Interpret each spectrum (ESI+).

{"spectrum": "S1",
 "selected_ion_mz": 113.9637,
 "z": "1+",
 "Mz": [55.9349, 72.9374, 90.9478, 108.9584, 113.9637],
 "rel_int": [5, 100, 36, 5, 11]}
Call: Reads as inorganic or metal-containing ion. Confidence 0.80. tR 46 s.

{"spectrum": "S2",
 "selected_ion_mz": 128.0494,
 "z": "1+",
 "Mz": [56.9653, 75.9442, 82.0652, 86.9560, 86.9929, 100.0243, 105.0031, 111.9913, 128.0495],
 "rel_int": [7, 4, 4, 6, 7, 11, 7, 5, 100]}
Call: Tentative composition C9H6N+. This ion alone may not settle the call. tR 63 s.

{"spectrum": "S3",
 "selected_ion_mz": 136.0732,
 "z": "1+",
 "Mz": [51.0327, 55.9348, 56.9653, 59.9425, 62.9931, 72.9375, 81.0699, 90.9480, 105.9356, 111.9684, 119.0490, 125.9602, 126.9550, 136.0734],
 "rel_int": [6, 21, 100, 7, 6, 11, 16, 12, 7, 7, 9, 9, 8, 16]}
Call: Reads as inorganic or metal-containing ion. Confidence 0.80. tR 54 s.

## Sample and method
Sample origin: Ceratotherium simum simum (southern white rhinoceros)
Mass spectrometer: Q Exactive
Extract: methanol-water (1:1)
Sex: female
Latitude and longitude as deposited: 32.88 N, 117.23 W
Material: feces
Health: healthy
Method: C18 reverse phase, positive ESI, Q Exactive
Setting: zoo
Data set: SD Zoo - Rhino fecal samples 2019
